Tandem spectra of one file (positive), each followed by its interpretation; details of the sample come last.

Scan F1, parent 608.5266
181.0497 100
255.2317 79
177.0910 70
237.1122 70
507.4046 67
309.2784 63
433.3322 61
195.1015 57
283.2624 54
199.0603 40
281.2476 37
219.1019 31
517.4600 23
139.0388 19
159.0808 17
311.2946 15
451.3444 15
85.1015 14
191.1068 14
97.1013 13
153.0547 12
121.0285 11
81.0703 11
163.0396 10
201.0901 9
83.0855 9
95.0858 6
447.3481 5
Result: C37H70NO5+; most likely C37H66O5 as [M+NH4]+. No structure assigned. Observed at 443 s.
Peaks:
517.4600 C34H61O3+ loss of C3H9NO2
507.4046 C31H55O5+ loss of C6H15N
451.3444 C27H47O5+ loss of C10H23N
311.2946 C20H39O2+
309.2784 C20H37O2+
283.2624 C18H35O2+
281.2476 C18H33O2+
255.2317 C16H31O2+
237.1122 C13H17O4+
219.1019 C13H15O3+
201.0901 C13H13O2+
199.0603 C9H11O5+
195.1015 C11H15O3+
191.1068 C12H15O2+
181.0497 C9H9O4+
177.0910 C11H13O2+
163.0396 C9H7O3+
159.0808 C11H11O+
153.0547 C8H9O3+
139.0388 C7H7O3+
121.0285 C7H5O2+
97.1013 C7H13+
95.0858 C7H11+
85.1015 C6H13+
83.0855 C6H11+
81.0703 C6H9+

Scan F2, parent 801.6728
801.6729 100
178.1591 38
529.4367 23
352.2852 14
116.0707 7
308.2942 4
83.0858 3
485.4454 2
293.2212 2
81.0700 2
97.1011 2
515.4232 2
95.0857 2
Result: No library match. No formula scored well. Fragments with one fitting formula: 116.0707 C5H10NO2+, 83.0858 C6H11+. Observed at 443 s.

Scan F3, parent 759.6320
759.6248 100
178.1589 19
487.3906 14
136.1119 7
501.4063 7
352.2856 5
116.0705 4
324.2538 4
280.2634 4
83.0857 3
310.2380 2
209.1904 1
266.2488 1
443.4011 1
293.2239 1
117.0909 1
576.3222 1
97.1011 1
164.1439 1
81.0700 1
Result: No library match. No formula scored well. Fragments with one fitting formula: 136.1119 C9H14N+, 116.0705 C5H10NO2+, 83.0857 C6H11+. Observed at 449 s.

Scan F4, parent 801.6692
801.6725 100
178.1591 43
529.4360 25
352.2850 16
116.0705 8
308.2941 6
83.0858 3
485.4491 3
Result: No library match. No formula scored well. Fragments with one fitting formula: 116.0705 C5H10NO2+, 83.0858 C6H11+. Observed at 450 s.

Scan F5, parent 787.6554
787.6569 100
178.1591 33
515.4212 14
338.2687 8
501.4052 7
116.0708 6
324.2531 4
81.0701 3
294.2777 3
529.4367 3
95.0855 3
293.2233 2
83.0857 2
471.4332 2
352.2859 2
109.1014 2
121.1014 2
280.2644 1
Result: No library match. No formula scored well. Fragments with one fitting formula: 121.1014 C9H13+, 116.0708 C5H10NO2+, 109.1014 C8H13+, 95.0855 C7H11+, 83.0857 C6H11+, 81.0701 C6H9+. Observed at 447 s.

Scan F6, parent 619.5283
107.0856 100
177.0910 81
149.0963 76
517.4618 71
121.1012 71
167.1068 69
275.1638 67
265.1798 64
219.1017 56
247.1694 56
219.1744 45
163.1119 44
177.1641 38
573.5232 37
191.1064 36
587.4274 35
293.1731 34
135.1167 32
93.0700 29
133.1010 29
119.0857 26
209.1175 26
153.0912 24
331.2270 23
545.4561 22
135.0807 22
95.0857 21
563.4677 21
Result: Ion formula probably C39H71O5+. This ion alone may not settle the call. Observed at 453 s.
Peaks:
573.5232 C38H69O3+ loss of CH2O2
563.4677 C35H63O5+ loss of C4H8
545.4561 C35H61O4+ loss of C4H10O
517.4618 C34H61O3+ loss of C5H10O2
331.2270 C21H31O3+
275.1638 C17H23O3+
265.1798 C16H25O3+
247.1694 C16H23O2+
219.1744 C15H23O+
219.1017 C13H15O3+
209.1175 C12H17O3+
191.1064 C12H15O2+
177.1641 C13H21+
177.0910 C11H13O2+
167.1068 C10H15O2+
163.1119 C11H15O+
153.0912 C9H13O2+
149.0963 C10H13O+
135.1167 C10H15+
135.0807 C9H11O+
133.1010 C10H13+
121.1012 C9H13+
119.0857 C9H11+
107.0856 C8H11+
95.0857 C7H11+
93.0700 C7H9+

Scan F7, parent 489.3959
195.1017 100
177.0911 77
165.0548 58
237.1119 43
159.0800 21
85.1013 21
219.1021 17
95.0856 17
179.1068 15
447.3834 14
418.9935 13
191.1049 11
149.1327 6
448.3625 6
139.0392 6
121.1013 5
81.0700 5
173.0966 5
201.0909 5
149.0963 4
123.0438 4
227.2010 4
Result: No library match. No formula scored well. Fragments with one fitting formula: 149.1327 C11H17+, 139.0392 C7H7O3+, 121.1013 C9H13+, 95.0856 C7H11+, 85.1013 C6H13+. Observed at 447 s.

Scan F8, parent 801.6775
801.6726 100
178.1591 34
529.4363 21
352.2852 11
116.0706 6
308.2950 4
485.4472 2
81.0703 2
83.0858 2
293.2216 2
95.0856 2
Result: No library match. No formula scored well. Fragments with one fitting formula: 116.0706 C5H10NO2+, 83.0858 C6H11+, 81.0703 C6H9+. Observed at 452 s.

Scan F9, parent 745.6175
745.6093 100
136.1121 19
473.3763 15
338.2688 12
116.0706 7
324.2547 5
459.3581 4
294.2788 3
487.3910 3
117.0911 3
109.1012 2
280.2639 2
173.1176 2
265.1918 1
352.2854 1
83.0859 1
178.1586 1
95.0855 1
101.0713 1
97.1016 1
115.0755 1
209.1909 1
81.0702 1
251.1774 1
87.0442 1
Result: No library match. No formula scored well. Fragments with one fitting formula: 173.1176 C9H17O3+, 136.1121 C9H14N+, 117.0911 C6H13O2+, 116.0706 C5H10NO2+, 109.1012 C8H13+, 101.0713 C4H9N2O+, 95.0855 C7H11+, 83.0859 C6H11+. Observed at 445 s.

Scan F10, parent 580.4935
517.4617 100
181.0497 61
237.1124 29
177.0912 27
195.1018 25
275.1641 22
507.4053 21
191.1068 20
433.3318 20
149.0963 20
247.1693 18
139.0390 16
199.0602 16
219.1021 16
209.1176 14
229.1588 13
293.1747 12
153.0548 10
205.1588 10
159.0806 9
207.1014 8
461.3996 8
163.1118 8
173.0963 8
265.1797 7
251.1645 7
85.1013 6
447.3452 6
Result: C35H66NO5+; most likely C35H62O5 as [M+NH4]+. No structure assigned. Observed at 442 s.
Peaks:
517.4617 C34H61O3+ loss of CH5NO2
507.4053 C31H55O5+ loss of C4H11N
461.3996 C30H53O3+ loss of C5H13NO2
293.1747 C17H25O4+
275.1641 C17H23O3+
265.1797 C16H25O3+
251.1645 C15H23O3+
247.1693 C16H23O2+
237.1124 C13H17O4+
229.1588 C16H21O+
219.1021 C13H15O3+
209.1176 C12H17O3+
207.1014 C12H15O3+
205.1588 C14H21O+
199.0602 C9H11O5+
195.1018 C11H15O3+
191.1068 C12H15O2+
181.0497 C9H9O4+
177.0912 C11H13O2+
173.0963 C12H13O+
163.1118 C11H15O+
159.0806 C11H11O+
153.0548 C8H9O3+
149.0963 C10H13O+
139.0390 C7H7O3+
85.1013 C6H13+

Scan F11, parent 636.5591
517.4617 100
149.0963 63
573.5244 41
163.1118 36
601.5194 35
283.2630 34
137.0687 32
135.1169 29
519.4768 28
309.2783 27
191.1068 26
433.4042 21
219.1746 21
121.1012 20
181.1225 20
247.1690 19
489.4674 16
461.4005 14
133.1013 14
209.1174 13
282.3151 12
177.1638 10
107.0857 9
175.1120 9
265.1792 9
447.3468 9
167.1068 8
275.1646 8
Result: Ion formula probably C39H74NO5+. Observed at 441 s.
Peaks:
601.5194 C39H69O4+ loss of H2O + NH3
573.5244 C38H69O3+ loss of CH5NO2
519.4768 C34H63O3+ loss of C5H11NO2
517.4617 C34H61O3+ loss of C5H13NO2
489.4674 C33H61O2+ loss of C6H13NO3
461.4005 C30H53O3+ loss of C9H21NO2
433.4042 C29H53O2+
309.2783 C20H37O2+
283.2630 C18H35O2+
282.3151 C19H40N+
275.1646 C17H23O3+
265.1792 C16H25O3+
247.1690 C16H23O2+
219.1746 C15H23O+
209.1174 C12H17O3+
191.1068 C12H15O2+
181.1225 C11H17O2+
177.1638 C13H21+
175.1120 C12H15O+
167.1068 C10H15O2+
163.1118 C11H15O+
149.0963 C10H13O+
135.1169 C10H15+
133.1013 C10H13+
121.1012 C9H13+
107.0857 C8H11+

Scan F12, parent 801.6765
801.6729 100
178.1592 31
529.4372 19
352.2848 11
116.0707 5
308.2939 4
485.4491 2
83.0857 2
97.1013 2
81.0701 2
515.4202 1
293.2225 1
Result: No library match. No formula scored well. Fragments with one fitting formula: 116.0707 C5H10NO2+, 97.1013 C7H13+, 83.0857 C6H11+, 81.0701 C6H9+. Observed at 447 s.

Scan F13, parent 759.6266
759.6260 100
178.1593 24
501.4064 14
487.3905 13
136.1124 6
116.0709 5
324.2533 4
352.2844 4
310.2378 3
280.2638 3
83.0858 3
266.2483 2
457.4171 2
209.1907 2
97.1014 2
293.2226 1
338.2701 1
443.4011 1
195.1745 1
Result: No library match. Candidate ion formulas, none certain: C46H83N2O6+ 0.23. Fragments with one fitting formula: 136.1124 C9H14N+, 116.0709 C5H10NO2+, 97.1014 C7H13+, 83.0858 C6H11+. Observed at 446 s.

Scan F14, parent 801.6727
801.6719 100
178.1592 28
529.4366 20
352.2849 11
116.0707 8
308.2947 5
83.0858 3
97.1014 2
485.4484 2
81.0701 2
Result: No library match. No formula scored well. Fragments with one fitting formula: 116.0707 C5H10NO2+, 97.1014 C7H13+, 83.0858 C6H11+, 81.0701 C6H9+. Observed at 449 s.

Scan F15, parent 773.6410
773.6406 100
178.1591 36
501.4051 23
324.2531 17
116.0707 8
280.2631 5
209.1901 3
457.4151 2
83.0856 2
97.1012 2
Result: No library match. No formula scored well. Fragments with one fitting formula: 116.0707 C5H10NO2+, 83.0856 C6H11+. Observed at 444 s.

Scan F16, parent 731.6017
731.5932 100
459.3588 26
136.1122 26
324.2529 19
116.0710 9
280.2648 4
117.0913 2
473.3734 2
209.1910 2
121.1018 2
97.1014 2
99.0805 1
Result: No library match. No formula scored well. Fragments with one fitting formula: 136.1122 C9H14N+, 121.1018 C9H13+, 117.0913 C6H13O2+, 116.0710 C5H10NO2+, 97.1014 C7H13+. Observed at 445 s.

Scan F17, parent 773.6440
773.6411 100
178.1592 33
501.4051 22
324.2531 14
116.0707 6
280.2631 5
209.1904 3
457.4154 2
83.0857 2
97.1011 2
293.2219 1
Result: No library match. No formula scored well. Fragments with one fitting formula: 116.0707 C5H10NO2+, 83.0857 C6H11+. Observed at 450 s.

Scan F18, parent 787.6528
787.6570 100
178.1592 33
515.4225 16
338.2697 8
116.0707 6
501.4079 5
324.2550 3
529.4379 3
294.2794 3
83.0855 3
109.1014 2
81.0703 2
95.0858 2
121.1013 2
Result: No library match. No formula scored well. Fragments with one fitting formula: 121.1013 C9H13+, 116.0707 C5H10NO2+, 109.1014 C8H13+, 95.0858 C7H11+, 83.0855 C6H11+, 81.0703 C6H9+. Observed at 449 s.

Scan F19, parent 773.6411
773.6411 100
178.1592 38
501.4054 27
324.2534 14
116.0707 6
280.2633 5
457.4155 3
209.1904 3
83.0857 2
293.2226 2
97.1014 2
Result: Ion formula probably C47H85N2O6+. This ion alone may not settle the call. Observed at 452 s.
Peaks:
773.6411 C47H85N2O6+ (precursor)
501.4054 C31H53N2O3+
457.4155 C30H53N2O+
324.2534 C19H34NO3+
293.2226 C17H29N2O2+
280.2633 C18H34NO+
209.1904 C14H25O+
178.1592 C12H20N+
116.0707 C5H10NO2+
97.1014 C7H13+
83.0857 C6H11+

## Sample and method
Sample origin: Amycolatopsis
Instrument: Q-Exactive
Preparation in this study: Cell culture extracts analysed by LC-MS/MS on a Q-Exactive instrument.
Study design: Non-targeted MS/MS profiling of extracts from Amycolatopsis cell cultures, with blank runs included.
Material: cell culture extract
Method: Q-Exactive LC-MS/MS
Project: Amycolatopsis Extracts
Keywords: Amycolatopsis, LC-MS/MS, extracts
